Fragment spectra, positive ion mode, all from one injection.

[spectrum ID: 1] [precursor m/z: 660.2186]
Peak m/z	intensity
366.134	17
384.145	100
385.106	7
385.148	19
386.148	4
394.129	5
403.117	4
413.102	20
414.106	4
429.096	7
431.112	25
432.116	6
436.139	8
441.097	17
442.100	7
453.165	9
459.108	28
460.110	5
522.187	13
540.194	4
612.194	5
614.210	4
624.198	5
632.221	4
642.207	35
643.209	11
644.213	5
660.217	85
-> Formula candidates: C31H38N3O11S+ 0.18; C37H35NNaO9+ 0.17; C34H34N3O11+ 0.13. tR 3.1 min.

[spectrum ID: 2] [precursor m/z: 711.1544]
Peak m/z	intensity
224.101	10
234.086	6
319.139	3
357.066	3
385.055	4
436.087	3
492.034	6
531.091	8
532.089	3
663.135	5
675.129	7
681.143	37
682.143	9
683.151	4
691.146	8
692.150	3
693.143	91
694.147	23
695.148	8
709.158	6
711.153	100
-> Precursor loses H2O to 693.143, CH2O to 681.143. tR 3.6 min.

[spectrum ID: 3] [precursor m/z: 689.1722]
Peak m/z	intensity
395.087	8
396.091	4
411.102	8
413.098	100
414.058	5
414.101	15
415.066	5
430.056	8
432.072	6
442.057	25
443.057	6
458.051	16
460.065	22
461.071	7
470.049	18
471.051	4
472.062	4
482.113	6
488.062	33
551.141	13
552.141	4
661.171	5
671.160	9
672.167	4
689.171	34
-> Formula candidates: C32H33O17+ 0.50. tR 3.7 min.

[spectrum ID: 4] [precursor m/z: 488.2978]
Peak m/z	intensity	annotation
395.254	1	C24H36NaO3+ (loss of C2H7NO3)
412.286	1
413.264	11	C24H38NaO4+ (loss of C2H5NO2)
414.268	4
430.301	1	C26H40NO4+ (loss of H3NaO2)
452.274	2
470.287	11	C26H41NNaO5+ (loss of H2O)
471.289	4
488.297	100	C26H43NNaO6+ precursor
-> [M+Na]+ of C26H43NO6; probably glycocholic acid, CC(CCC(=O)NCC(=O)O)C1CCC2C3C(O)CC4CC(O)CCC4(C)C3CC(O)C12C or a near isomer. Likely class: Steroids and steroid derivatives. Estimated probability 0.81. tR 9.9 min.
Possible structures for C26H43NO6 [M+Na]+ (probability): 39% glycocholic acid, CC(CCC(=O)NCC(=O)O)C1CCC2C3C(O)CC4CC(O)CCC4(C)C3CC(O)C12C; 11% CC(CCC(=O)NCC(=O)O)C1CCC2C3CC(O)C4CC(O)CCC4(C)C3CC(O)C12C; 5% CC(CCC(=O)NCC(=O)O)C1CCC2C3(O)CCC4CC(O)CCC4(C)C3CC(O)C12C; 45% not listed

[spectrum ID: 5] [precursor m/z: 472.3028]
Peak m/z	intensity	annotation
397.271	14	C24H38NaO3+ (loss of C2H5NO2)
398.274	4
399.278	1
454.291	11	C26H41NNaO4+ (loss of H2O)
455.294	4
456.295	1
472.303	100	C26H43NNaO5+ precursor
-> [M+Na]+ of C26H43NO5; best candidate, uncertain: glycodeoxycholic acid, CC(CCC(=O)NCC(=O)O)C1CCC2C3CCC4CC(O)CCC4(C)C3CC(O)C12C. Likely class: Steroids and steroid derivatives. Estimated probability 0.68. tR 10.8 min.
Possible structures for C26H43NO5 [M+Na]+ (probability): 68% glycodeoxycholic acid, CC(CCC(=O)NCC(=O)O)C1CCC2C3CCC4CC(O)CCC4(C)C3CC(O)C12C; 4% Glycoursodeoxycholic acid, CC(CCC(=O)NCC(=O)O)C1CCC2C3C(O)CC4CC(O)CCC4(C)C3CCC12C; 4% Glycohyodeoxycholic acid, CC(CCC(=O)NCC(=O)O)C1CCC2C3CC(O)C4CC(O)CCC4(C)C3CCC12C; 24% not listed

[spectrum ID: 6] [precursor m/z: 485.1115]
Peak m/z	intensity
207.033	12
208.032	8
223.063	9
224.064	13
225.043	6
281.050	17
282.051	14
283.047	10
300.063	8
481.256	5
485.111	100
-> Reads as siloxane background ion. Estimated probability 0.95. tR 11.8 min.

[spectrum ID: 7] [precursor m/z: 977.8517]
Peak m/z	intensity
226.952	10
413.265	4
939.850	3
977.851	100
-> Reads as siloxane background ion. A better scan would help confirm this. Estimated probability 0.93. tR 13.1 min.

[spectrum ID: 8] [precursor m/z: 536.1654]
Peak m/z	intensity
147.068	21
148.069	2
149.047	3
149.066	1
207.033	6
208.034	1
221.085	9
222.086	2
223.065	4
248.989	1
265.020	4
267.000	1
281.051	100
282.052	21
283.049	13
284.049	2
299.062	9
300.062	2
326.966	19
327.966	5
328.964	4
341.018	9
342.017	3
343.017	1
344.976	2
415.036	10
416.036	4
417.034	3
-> Reads as siloxane background ion. Estimated probability 0.95. tR 13.9 min.

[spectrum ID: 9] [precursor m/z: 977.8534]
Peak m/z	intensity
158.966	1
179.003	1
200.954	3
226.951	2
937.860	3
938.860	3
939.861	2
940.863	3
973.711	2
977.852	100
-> Reads as siloxane background ion. A better scan would help confirm this. Estimated probability 0.93. tR 14.0 min.

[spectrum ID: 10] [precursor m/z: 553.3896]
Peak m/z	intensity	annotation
148.956	4
200.954	4
216.942	16
263.199	8
312.171	5
313.180	100	C15H30NaO3S+
314.184	21
315.181	5
550.627	3
553.389	21	C30H58NaO5S+ precursor
-> Ion formula probably C30H58NaO5S+. Estimated probability 0.71. tR 14.2 min.
Possible structures for C30H58O5S [M+Na]+ (probability): 37% Didodecyl 3,3'-sulphinylbispropionate, CCCCCCCCCCCCOC(=O)CC[S+]([O-])CCC(=O)OCCCCCCCCCCCC; 63% not listed

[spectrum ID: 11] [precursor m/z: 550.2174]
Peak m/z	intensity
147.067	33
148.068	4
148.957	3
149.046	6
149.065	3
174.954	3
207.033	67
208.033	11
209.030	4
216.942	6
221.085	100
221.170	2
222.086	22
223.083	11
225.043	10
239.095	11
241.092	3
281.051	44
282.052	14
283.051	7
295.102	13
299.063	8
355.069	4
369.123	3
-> Reads as siloxane background ion. Estimated probability 0.95. tR 14.5 min.

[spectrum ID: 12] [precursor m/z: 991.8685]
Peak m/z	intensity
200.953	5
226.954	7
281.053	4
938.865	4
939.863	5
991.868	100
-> Reads as siloxane background ion. A better scan would help confirm this. Estimated probability 0.92. tR 14.8 min.

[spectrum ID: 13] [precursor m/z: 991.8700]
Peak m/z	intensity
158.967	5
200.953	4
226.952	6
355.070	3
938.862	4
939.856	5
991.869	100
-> Reads as siloxane background ion. A better scan would help confirm this. Estimated probability 0.91. tR 15.1 min.

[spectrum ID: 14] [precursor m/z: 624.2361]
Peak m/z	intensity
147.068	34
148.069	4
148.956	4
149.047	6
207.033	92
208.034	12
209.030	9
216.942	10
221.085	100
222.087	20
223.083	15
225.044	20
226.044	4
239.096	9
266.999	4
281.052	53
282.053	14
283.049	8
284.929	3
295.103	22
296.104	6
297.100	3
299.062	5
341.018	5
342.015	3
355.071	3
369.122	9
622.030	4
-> Reads as siloxane background ion. Estimated probability 0.95. tR 15.3 min.

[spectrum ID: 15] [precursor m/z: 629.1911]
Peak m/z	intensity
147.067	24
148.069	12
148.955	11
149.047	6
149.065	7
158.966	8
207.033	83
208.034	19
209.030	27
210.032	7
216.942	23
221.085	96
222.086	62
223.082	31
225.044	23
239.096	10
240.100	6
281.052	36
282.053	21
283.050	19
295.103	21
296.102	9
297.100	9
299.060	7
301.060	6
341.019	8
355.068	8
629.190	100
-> Reads as siloxane background ion. Estimated probability 0.95. tR 15.4 min.

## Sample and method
Organism or sample type: Streptomyces
Instrument: Bruker maXis ESI Quadrupole TOF
Medium: YPM agar
Material: agar culture extract
Extract: methanol, solid phase extraction
